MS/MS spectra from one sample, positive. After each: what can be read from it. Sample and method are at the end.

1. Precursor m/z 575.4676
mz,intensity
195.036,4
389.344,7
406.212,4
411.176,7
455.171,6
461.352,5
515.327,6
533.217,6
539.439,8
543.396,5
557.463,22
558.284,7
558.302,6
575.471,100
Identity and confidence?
Tentative composition C36H63O5+. Retention 2.2 min.

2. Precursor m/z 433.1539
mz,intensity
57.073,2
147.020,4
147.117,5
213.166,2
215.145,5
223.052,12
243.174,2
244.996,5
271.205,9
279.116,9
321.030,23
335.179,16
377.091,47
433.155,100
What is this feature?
Precursor loses C4H8 to 377.091, H3PO4 to 335.179. Low-mass fragments fit 147.117 C11H15+. No formula scored well. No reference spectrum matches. Retention 2.2 min.

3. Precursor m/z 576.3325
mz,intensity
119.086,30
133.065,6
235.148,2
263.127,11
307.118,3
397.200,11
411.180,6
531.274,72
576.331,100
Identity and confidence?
Precursor loses C2H7N to 531.274. Low-mass fragments fit 119.086 C9H11+. Candidate ion formulas, none certain: C35H46NO6+ (score 0.28, explains 100%). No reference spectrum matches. Retention 2.2 min.

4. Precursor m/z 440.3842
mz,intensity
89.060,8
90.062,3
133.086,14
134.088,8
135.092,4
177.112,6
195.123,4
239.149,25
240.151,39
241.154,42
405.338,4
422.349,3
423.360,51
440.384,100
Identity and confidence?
Precursor loses NH3 to 423.360. Low-mass fragments fit 89.060 C4H9O2+. No formula scored well. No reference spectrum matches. Retention 2.2 min.

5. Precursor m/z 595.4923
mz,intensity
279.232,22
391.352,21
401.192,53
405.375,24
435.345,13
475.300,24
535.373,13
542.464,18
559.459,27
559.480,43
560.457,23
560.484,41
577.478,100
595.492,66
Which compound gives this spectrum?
Tentative composition C36H67O6+. Retention 2.2 min.

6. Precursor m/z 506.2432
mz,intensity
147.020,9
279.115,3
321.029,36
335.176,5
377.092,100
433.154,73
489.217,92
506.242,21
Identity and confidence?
Likely formula C23H38O7P2 ([M+NH4]+, ion C23H42NO7P2+). Retention 2.1 min.
Peaks: 147.020 C5H8O3P+ | 321.029 C11H15O7P2+ | 377.092 C15H23O7P2+ | 433.154 C19H31O7P2+ loss of C4H11N | 489.217 C23H39O7P2+ loss of NH3 | 506.242 C23H42NO7P2+ precursor
Possible structures for C23H38O7P2 [M+NH4]+ (probability): CC(C)(C)c1cc(C(C)(C)C)c(OP2OCC3(CO2)COP(=O)(O)OC3)c(C(C)(C)C)c1 (in silico): 0.18 | not listed: 0.82

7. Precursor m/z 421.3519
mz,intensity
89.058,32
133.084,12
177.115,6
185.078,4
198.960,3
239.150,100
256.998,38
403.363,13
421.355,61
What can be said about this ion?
Likely formula C23H48O6 ([M+H]+, ion C23H49O6+). This scan alone may not settle the call. Retention 2.2 min.
Peaks: 239.150 C10H23O6+ | 421.355 C23H49O6+ precursor
Possible structures for C23H48O6 [M+H]+ (probability): 2-[2-[2-[2-(2-tridecoxyethoxy)ethoxy]ethoxy]ethoxy]ethanol, CCCCCCCCCCCCCOCCOCCOCCOCCOCCO: 0.27 | not listed: 0.73

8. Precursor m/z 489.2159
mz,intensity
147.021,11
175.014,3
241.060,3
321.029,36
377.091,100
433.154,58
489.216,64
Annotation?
Tentative composition C23H39O7P2+. Another ion of the same compound would help confirm this. Retention 2.2 min.
Peaks: 147.021 C5H8O3P+ | 321.029 C11H15O7P2+ | 377.091 C15H23O7P2+ | 433.154 C19H31O7P2+ loss of C4H8 | 489.216 C23H39O7P2+ precursor

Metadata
Sample origin: Homo sapiens
Method: positive mode
Clinical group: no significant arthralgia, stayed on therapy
Time: baseline
Material: serum
Treatment: before aromatase inhibitor therapy
Dataset: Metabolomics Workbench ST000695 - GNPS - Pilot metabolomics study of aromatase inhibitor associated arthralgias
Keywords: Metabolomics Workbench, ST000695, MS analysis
